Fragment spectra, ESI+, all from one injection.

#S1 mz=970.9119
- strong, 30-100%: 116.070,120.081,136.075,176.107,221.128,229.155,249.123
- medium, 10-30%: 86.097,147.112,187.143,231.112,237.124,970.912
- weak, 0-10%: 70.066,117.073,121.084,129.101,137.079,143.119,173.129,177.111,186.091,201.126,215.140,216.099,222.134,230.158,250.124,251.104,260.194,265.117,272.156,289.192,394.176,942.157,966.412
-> By mass alone: 173.129 C8H17N2O2+, 147.112 C6H15N2O2+, 143.119 C7H15N2O+, 120.081 C8H10N+, 116.070 C5H10NO2+, 86.097 C5H12N+. No confident formula. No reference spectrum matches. Retention time: 325 s.

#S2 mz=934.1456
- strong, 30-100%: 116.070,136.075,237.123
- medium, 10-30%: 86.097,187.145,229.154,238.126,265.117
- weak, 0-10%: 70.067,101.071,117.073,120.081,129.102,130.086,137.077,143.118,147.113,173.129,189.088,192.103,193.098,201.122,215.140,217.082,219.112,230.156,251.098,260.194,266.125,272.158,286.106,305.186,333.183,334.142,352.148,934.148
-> By mass alone: 147.113 C6H15N2O2+, 116.070 C5H10NO2+. No confident formula. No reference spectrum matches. Retention time: 326 s.

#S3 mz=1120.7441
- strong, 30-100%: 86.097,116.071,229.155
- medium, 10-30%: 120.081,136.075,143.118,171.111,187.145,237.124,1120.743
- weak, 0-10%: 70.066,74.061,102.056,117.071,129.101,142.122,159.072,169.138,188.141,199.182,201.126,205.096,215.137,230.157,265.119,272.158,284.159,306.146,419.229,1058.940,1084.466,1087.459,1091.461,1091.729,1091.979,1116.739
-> By mass alone: 143.118 C7H15N2O+, 120.081 C8H10N+, 116.071 C5H10NO2+, 86.097 C5H12N+. No confident formula. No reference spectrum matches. Retention time: 327 s.

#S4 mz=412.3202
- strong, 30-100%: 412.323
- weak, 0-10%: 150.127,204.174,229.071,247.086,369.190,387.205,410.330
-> Best ion formula, uncertain: C27H42NO2+. Retention time: 328 s.

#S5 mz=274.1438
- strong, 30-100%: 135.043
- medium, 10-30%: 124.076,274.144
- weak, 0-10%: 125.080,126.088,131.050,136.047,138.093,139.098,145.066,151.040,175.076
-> [M+H]+ of C16H19NO3, probably Piperamide-C5:1, O=C(C=CCCc1ccc2c(c1)OCO2)N1CCCC1. Likely class: Benzodioxoles. Retention time: 331 s.
Peaks:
m/z 124.076 C7H10NO+ (*C=CC(=O)N1CCCC1)
m/z 135.043 C8H7O2+ methylenedioxybenzyl or methoxybenzoyl
m/z 274.144 C16H20NO3+ (precursor)
Chance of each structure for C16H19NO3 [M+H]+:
Piperamide-C5:1, O=C(C=CCCc1ccc2c(c1)OCO2)N1CCCC1 (71%)
something else (29%)

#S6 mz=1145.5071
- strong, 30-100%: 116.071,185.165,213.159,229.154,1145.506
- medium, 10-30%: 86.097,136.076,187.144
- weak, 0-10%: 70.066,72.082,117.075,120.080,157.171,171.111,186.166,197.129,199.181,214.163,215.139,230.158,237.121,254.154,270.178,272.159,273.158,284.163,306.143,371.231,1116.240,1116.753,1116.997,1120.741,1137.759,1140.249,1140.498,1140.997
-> By mass alone: 136.076 C8H10NO+, 120.080 C8H10N+, 116.071 C5H10NO2+. No confident formula. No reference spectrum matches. Retention time: 333 s.

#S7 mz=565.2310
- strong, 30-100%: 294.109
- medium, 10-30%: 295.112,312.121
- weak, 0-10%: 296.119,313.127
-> Best ion formula, uncertain: C32H34N2NaO6+. Retention time: 336 s.
Peaks:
m/z 294.109 C16H17NNaO3+
m/z 312.121 C16H19NNaO4+

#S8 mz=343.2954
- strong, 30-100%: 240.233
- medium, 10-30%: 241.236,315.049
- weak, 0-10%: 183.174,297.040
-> Ion formula C19H39N2O3+; adduct and structure open. A better scan would help confirm this. Retention time: 342 s.

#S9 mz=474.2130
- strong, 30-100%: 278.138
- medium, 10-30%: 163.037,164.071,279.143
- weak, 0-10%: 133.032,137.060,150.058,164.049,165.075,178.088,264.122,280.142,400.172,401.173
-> Best ion formula, uncertain: C25H32NO8+. Retention time: 351 s.
Peaks:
m/z 164.071 C9H10NO2+
m/z 278.138 C15H20NO4+ (loss of C10H12O4)

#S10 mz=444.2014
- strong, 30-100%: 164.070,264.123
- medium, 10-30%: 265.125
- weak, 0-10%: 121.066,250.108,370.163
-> Best ion formula, uncertain: C24H30NO7+. Retention time: 354 s.
Peaks:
m/z 121.066 C8H9O+
m/z 164.070 C9H10NO2+
m/z 250.108 C13H16NO4+ (loss of C11H14O3)
m/z 264.123 C14H18NO4+ (loss of C10H12O3)

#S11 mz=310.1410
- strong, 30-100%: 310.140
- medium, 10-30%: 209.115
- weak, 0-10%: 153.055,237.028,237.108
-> Ion formula C17H21NNaO3+; adduct and structure open. This ion alone may not settle the call. Retention time: 357 s.

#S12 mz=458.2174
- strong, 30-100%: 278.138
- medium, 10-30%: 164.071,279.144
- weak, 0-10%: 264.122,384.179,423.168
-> Tentative formulas, best first: C25H32NO7+, score 0.88. Under C25H32NO7+: fragment formulas: 278.138 C15H20NO4+, 264.122 C14H18NO4+, 164.071 C9H10NO2+. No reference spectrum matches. Retention time: 370 s.

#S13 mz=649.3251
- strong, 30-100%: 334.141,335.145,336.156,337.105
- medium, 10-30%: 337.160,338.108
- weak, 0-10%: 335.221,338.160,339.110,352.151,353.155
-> Best ion formula, uncertain: C38H46N2NaO6+. Retention time: 392 s.
Peaks:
m/z 334.141 C19H21NNaO3+
m/z 335.145 C25H19O+
m/z 336.156 C19H23NNaO3+
m/z 337.105 C18H18NaO5+

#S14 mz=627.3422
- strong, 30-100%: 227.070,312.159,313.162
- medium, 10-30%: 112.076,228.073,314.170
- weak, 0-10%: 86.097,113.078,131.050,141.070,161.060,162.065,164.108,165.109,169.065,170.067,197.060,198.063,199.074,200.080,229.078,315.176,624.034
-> Ion formula C38H47N2O6+; adduct and structure open. A better scan would help confirm this. Retention time: 392 s.
Peaks:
m/z 112.076 C6H10NO+
m/z 169.065 C12H9O+
m/z 227.070 C14H11O3+
m/z 312.159 C19H22NO3+
Chance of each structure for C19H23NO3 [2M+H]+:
O=C(C=CCCC=Cc1ccc2c(c1)OCO2)N1CCCCC1 (30%)
CCC(C=CC(=O)N1CCCCC1)=Cc1ccc2c(c1)OCO2 (3%)
something else (67%)

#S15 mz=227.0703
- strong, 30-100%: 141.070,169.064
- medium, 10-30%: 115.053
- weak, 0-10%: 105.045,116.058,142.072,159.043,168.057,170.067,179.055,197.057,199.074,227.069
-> Best ion formula, uncertain: C14H11O3+. The call may need more than this one scan. Retention time: 393 s.
Peaks:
m/z 141.070 C11H9+ (loss of C3H2O3)
m/z 169.064 C12H9O+ (loss of C2H2O2)
m/z 227.069 C14H11O3+ (precursor)
Chance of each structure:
O=C1C=CCC(C=Cc2ccc3c(c2)OCO3)O1 as [M+H-H2O]+ (7%)
3-(1,3-benzodioxol-5-yl)benzaldehyde, O=Cc1cccc(-c2ccc3c(c2)OCO3)c1 as [M+H]+ (4%)
6-phenyl-1,3-benzodioxole-5-carbaldehyde, O=Cc1cc2c(cc1-c1ccccc1)OCO2 as [M+H]+ (3%)
4-(1,3-benzodioxol-5-yl)benzaldehyde, O=Cc1ccc(-c2ccc3c(c2)OCO3)cc1 as [M+H]+ (3%)
7-(1,3-benzodioxol-5-yl)hepta-2,4,6-trienoic acid, O=C(O)C=CC=CC=Cc1ccc2c(c1)OCO2 as [M+H-H2O]+ (3%)
something else (80%)

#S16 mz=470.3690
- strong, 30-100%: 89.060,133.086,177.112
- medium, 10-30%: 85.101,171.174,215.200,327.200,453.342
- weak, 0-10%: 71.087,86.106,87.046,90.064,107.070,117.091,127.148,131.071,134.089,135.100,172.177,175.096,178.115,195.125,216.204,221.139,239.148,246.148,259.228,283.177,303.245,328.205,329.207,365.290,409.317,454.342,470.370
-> [M+NH4]+ of C23H48O8; best candidate, uncertain: CCCCCCCCCOCCOCCOCCOCCOCCOCCOCCO. Likely class: Organooxygen compounds. Retention time: 404 s.
Peaks:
m/z 85.101 C6H13+
m/z 89.060 C4H9O2+
m/z 117.091 C6H13O2+
m/z 127.148 C9H19+
m/z 133.086 C6H13O3+
m/z 171.174 C11H23O+
m/z 177.112 C8H17O4+
m/z 215.200 C13H27O2+
m/z 221.139 C10H21O5+
m/z 327.200 C14H31O8+ (loss of C9H21N)
m/z 453.342 C23H49O8+ (loss of NH3)
m/z 470.370 C23H52NO8+ (precursor)
Chance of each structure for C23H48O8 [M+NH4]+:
CCCCCCCCCOCCOCCOCCOCCOCCOCCOCCO (61%)
something else (39%)

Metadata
Source given for the study: food metagenome
MS platform: maXis
Preparation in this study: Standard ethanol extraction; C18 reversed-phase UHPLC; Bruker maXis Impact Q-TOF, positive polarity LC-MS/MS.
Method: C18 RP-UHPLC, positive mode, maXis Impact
Extract: ethanol
Study: GFOP - Food - Plate12 fruit vegetable
